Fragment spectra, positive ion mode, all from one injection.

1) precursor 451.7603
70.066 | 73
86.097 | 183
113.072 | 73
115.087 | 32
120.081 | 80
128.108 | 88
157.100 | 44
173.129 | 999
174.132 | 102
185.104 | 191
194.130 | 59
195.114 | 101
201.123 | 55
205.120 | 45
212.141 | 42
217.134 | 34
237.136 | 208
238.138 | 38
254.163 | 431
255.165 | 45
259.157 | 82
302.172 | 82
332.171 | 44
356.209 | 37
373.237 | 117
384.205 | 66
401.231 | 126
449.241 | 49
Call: Fragments with one fitting formula: 128.108 C7H14NO+, 120.081 C8H10N+, 113.072 C5H9N2O+, 86.097 C5H12N+, 70.066 C4H8N+. It comes off at 3.7 min.

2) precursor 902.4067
70.066 | 119 <C4H8N+>
136.076 | 591 <C8H10NO+>
147.077 | 196 <C5H11N2O3+>
155.082 | 184
169.134 | 145 <C9H17N2O+>
193.098 | 627 <C10H13N2O2+>
194.100 | 108
204.087 | 83
221.092 | 310
226.119 | 140 <C10H16N3O3+>
227.104 | 107
233.130 | 231 <C13H17N2O2+>
244.130 | 999
245.132 | 178
261.125 | 174 <C14H17N2O3+>
278.114 | 381
278.152 | 75 <C14H20N3O3+>
318.146 | 105
335.138 | 125
335.171 | 79
355.163 | 157
389.182 | 255
396.155 | 80
413.181 | 188
446.207 | 94
470.203 | 192
812.366 | 90
902.405 | 121 <precursor>
Call: Best ion formula, uncertain: C44H56N9O12+. It comes off at 3.9 min.

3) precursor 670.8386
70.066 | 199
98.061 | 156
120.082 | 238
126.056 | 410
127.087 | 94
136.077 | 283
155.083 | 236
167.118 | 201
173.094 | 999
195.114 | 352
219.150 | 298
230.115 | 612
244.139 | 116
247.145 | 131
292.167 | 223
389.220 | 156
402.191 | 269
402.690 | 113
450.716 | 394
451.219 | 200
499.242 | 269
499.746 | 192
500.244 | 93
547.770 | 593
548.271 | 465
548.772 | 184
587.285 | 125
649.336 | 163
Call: Fragments with one fitting formula: 120.082 C8H10N+, 98.061 C5H8NO+, 70.066 C4H8N+. It comes off at 3.7 min.

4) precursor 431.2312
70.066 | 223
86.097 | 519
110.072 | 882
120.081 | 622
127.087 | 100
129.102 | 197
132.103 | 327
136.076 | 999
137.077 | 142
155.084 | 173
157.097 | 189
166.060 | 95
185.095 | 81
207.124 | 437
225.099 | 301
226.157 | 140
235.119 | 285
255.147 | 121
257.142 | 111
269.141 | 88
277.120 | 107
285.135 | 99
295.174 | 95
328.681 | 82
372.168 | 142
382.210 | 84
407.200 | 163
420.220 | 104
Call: Fragments with one fitting formula: 120.081 C8H10N+, 86.097 C5H12N+, 70.066 C4H8N+. It comes off at 3.9 min.

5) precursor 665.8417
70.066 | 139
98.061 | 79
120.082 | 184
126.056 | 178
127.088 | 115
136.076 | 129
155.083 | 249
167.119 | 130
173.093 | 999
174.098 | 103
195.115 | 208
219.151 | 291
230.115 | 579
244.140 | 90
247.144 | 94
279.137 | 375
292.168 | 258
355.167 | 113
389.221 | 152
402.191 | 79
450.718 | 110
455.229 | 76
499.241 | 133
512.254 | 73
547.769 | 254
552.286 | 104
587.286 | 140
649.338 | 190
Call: Fragments with one fitting formula: 126.056 C6H8NO2+, 120.082 C8H10N+, 98.061 C5H8NO+, 70.066 C4H8N+. It comes off at 3.7 min.

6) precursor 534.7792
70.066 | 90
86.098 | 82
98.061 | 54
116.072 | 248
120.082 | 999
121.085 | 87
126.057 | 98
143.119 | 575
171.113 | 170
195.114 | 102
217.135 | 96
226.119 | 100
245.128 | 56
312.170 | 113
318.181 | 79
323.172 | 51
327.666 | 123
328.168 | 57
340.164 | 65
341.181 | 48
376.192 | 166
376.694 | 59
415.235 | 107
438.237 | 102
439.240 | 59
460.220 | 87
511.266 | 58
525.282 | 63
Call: Fragments with one fitting formula: 126.057 C6H8NO2+, 120.082 C8H10N+, 116.072 C5H10NO2+, 86.098 C5H12N+, 70.066 C4H8N+. It comes off at 3.8 min.

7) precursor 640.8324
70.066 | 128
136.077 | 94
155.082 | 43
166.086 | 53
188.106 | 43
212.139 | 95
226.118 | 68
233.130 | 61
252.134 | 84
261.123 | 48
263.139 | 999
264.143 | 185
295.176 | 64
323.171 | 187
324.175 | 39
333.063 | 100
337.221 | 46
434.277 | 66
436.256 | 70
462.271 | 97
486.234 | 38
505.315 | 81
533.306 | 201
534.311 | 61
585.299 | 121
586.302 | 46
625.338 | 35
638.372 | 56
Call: Fragments with one fitting formula: 136.077 C8H10NO+, 70.066 C4H8N+. It comes off at 4.1 min.

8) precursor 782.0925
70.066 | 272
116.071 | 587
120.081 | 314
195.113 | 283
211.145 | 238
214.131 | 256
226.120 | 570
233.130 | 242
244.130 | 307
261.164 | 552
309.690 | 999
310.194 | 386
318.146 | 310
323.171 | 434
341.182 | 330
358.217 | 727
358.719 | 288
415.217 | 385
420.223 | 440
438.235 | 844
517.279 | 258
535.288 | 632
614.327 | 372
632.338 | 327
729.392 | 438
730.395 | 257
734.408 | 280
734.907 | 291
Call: Fragments with one fitting formula: 116.071 C5H10NO2+, 70.066 C4H8N+. It comes off at 4.0 min.

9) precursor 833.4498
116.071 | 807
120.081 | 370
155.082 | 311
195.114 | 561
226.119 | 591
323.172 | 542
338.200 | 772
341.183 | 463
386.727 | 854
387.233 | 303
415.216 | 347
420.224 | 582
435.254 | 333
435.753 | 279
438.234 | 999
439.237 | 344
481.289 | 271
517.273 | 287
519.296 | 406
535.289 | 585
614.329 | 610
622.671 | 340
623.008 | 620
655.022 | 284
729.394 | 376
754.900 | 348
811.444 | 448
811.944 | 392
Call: Fragments with one fitting formula: 120.081 C8H10N+, 116.071 C5H10NO2+. It comes off at 4.0 min.

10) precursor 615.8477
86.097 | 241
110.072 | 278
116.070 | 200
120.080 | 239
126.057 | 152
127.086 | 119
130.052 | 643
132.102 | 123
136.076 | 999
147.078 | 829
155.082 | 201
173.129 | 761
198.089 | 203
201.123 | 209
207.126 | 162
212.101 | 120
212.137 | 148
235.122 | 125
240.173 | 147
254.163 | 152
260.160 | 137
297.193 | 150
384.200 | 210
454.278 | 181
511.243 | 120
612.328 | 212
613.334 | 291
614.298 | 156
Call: Fragments with one fitting formula: 116.070 C5H10NO2+, 86.097 C5H12N+. It comes off at 3.9 min.

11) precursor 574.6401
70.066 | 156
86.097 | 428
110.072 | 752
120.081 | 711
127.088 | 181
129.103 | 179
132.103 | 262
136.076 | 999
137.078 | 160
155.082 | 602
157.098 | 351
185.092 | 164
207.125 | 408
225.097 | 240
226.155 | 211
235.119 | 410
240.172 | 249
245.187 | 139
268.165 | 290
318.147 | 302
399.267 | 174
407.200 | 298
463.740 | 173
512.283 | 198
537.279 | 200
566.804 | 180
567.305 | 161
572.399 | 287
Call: Fragments with one fitting formula: 127.088 C6H11N2O+, 120.081 C8H10N+, 86.097 C5H12N+, 70.066 C4H8N+. It comes off at 3.9 min.

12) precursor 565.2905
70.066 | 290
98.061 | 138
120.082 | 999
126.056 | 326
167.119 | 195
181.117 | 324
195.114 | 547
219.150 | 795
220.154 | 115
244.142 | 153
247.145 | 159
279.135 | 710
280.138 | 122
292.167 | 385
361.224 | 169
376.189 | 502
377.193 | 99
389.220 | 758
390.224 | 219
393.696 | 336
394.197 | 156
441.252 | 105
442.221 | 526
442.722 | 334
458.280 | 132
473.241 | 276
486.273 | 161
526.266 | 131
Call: Fragments with one fitting formula: 167.119 C9H15N2O+, 120.082 C8H10N+, 98.061 C5H8NO+, 70.066 C4H8N+. It comes off at 3.7 min.

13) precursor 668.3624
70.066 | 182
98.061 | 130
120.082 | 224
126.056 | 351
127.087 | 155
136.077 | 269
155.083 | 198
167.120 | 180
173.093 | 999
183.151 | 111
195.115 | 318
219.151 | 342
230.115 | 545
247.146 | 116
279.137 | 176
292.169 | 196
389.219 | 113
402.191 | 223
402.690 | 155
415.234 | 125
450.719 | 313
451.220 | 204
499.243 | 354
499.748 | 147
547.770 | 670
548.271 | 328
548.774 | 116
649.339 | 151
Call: Fragments with one fitting formula: 167.120 C9H15N2O+, 136.077 C8H10NO+, 120.082 C8H10N+, 70.066 C4H8N+. It comes off at 3.7 min.

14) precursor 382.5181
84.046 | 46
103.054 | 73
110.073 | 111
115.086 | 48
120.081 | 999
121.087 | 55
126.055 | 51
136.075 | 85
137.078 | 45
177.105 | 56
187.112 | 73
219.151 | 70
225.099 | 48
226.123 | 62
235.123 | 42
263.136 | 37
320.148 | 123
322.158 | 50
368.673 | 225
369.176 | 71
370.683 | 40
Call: Fragments with one fitting formula: 120.081 C8H10N+, 103.054 C8H7+. It comes off at 3.7 min.

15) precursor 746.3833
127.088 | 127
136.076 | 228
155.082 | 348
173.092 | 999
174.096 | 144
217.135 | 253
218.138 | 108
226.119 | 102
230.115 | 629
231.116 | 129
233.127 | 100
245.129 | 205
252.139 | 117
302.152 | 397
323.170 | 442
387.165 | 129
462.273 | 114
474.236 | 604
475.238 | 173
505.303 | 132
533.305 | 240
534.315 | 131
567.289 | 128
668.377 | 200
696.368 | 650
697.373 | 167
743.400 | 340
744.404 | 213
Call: Fragments with one fitting formula: 127.088 C6H11N2O+. It comes off at 4.1 min.

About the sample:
Sample origin: Homo sapiens
Acquired on: maXis
Extract: methanol
Time: time point 8
Material: saliva
Data set: SEED - Saliva Metabolomics
Tags: SEED, Saliva
Accession: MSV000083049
